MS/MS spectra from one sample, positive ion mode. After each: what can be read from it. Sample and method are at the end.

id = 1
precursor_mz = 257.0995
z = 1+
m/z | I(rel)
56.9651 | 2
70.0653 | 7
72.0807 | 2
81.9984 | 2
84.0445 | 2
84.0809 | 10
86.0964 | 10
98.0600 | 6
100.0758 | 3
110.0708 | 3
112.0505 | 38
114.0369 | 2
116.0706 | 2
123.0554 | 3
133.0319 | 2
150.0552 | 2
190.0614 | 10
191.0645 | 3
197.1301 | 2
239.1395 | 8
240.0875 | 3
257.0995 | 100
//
By mass alone: 123.0554 C6H7N2O+, 112.0505 C4H6N3O+, 110.0708 C5H8N3+, 100.0758 C5H10NO+, 98.0600 C5H8NO+, 86.0964 C5H12N+, 84.0809 C5H10N+, 72.0807 C4H10N+, 70.0653 C4H8N+. Often a marker: 86.0964 (leucine or isoleucine immonium), 84.0809 (lysine or pipecolate immonium), 70.0653 (proline immonium); isomers are possible. Formula: undetermined. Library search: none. RT 0.7 min.

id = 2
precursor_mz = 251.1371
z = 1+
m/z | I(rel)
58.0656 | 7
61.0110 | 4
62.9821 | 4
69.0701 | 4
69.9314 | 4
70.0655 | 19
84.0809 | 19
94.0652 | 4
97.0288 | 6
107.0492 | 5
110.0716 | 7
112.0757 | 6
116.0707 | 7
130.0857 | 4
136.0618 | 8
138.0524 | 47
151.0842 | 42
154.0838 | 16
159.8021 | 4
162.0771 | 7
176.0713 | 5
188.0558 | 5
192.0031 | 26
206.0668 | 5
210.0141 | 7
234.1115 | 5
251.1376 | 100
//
Precursor loses NH3 to 234.1115. By mass alone: 136.0618 C5H6N5+, 116.0707 C5H10NO2+, 112.0757 C6H10NO+, 107.0492 C7H7O+, 97.0288 C5H5O2+, 94.0652 C6H8N+, 84.0809 C5H10N+, 70.0655 C4H8N+, 69.0701 C5H9+, 58.0656 C3H8N+. Often a marker: 136.0618 (protonated adenine), 84.0809 (lysine or pipecolate immonium), 70.0655 (proline immonium); isomers are possible. Formula: undetermined. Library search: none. RT 0.7 min.

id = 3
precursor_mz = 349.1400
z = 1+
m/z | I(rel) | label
70.0655 | 100 | C4H8N+
84.0808 | 61 | C5H10N+
85.0284 | 9 | C4H5O2+
86.0964 | 22 | C5H12N+
130.0654 | 21 | C9H8N+
130.0859 | 18 | C6H12NO2+
141.1022 | 34 | C7H13N2O+
144.0656 | 9 | C6H10NO3+
144.0809 | 41 | C10H10N+
146.0601 | 30 | C9H8NO+
156.0813 | 40 | C11H10N+
159.0918 | 24 | C10H11N2+
168.0802 | 9 | C12H10N+
169.0966 | 12 | C8H13N2O2+
170.0602 | 23 | C11H8NO+
171.0775 | 10 | 
183.0918 | 8 | C12H11N2+
188.0702 | 48 | C11H10NO2+
189.0875 | 21 | C7H13N2O4+
202.0866 | 11 | C12H12NO2+
220.1333 | 59 | C13H18NO2+
229.0967 | 42 | C13H13N2O2+
258.1133 | 19 | C15H16NO3+ (loss of C2H5NO3)
276.1227 | 10 | C15H18NO4+ (loss of C2H3NO2)
279.1327 | 51 | C14H19N2O4+ (loss of C3H2O2)
304.1903 | 11 | 
332.1109 | 44 | 
349.1410 | 23 | precursor
//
C17H21N2O6+; most likely C17H20N2O6 as [M+H]+. No structure assigned. (p = 0.78). RT 0.8 min.

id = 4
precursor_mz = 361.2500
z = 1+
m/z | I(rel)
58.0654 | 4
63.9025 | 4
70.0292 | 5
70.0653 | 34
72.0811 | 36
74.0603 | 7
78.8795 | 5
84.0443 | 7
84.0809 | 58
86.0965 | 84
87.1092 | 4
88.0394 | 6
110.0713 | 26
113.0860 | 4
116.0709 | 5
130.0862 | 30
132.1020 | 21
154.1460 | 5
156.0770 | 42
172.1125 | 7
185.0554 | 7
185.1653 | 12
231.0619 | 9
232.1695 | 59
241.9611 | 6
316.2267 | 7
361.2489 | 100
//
By mass alone: 172.1125 C12H14N+, 132.1020 C6H14NO2+, 130.0862 C6H12NO2+, 116.0709 C5H10NO2+, 110.0713 C5H8N3+, 88.0394 C3H6NO2+, 86.0965 C5H12N+, 84.0809 C5H10N+, 84.0443 C4H6NO+, 74.0603 C3H8NO+, 72.0811 C4H10N+, 70.0653 C4H8N+, 70.0292 C3H4NO+. Often a marker: 110.0713 (histidine immonium), 86.0965 (leucine or isoleucine immonium), 84.0809 (lysine or pipecolate immonium); isomers are possible. Formula: undetermined. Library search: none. RT 0.8 min.

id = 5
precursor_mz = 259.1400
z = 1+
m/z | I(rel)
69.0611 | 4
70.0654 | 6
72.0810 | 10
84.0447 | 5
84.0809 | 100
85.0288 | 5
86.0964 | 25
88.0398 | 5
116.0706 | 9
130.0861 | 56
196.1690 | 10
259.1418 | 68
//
Candidate ion formulas, none certain: C10H19N4O4+, score 0.75. Top candidate: [M+H]+ of C10H18N4O4. Under C10H19N4O4+: assigned ions: 130.0861 C6H12NO2+, 116.0706 C5H10NO2+, 88.0398 C3H6NO2+, 86.0964 C5H12N+, 85.0288 C4H5O2+, 84.0809 C5H10N+, 84.0447 C4H6NO+, 72.0810 C4H10N+, 70.0654 C4H8N+. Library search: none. RT 0.9 min.

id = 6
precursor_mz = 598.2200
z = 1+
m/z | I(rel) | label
129.8291 | 7 | 
146.0595 | 9 | C9H8NO+
179.0339 | 11 | 
188.0704 | 100 | 
196.0601 | 7 | C9H10NO4+
205.0972 | 33 | C11H13N2O2+
248.1818 | 7 | C16H23FN+
279.8675 | 7 | 
307.2586 | 7 | 
358.1142 | 14 | 
376.1236 | 14 | 
439.7421 | 6 | 
481.1815 | 6 | 
//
Best ion formula, uncertain: C28H33FN7O5S+. (p = 0.51). RT 0.9 min.

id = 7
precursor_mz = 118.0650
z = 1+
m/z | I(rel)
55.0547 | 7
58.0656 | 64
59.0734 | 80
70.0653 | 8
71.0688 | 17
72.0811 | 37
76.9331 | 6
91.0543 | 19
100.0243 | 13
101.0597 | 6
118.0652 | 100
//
Ion formula C8H8N+; adduct and structure open. RT 1.1 min.

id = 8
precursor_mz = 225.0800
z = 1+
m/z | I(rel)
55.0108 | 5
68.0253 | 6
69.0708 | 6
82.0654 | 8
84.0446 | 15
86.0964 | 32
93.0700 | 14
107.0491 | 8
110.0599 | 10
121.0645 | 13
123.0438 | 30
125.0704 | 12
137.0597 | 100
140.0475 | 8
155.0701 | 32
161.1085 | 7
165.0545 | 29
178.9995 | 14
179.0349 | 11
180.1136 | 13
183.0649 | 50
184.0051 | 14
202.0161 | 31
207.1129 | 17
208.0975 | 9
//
By mass alone: 110.0599 C6H8NO+, 107.0491 C7H7O+, 93.0700 C7H9+, 86.0964 C5H12N+, 84.0446 C4H6NO+, 82.0654 C5H8N+. Often a marker: 86.0964 (leucine or isoleucine immonium); isomers are possible. Formula: undetermined. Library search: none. RT 1.1 min.

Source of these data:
Source: Homo sapiens
Mass spectrometer: Q Exactive
Preparation in this study: Fecal samples resuspended in 5 or 50 percent ACN or MeOH; Q Exactive LC-MS/MS.
Extract: 5% acetonitrile
Material: feces
Data set: Fecal characterization test dataset
Tags: feces
MassIVE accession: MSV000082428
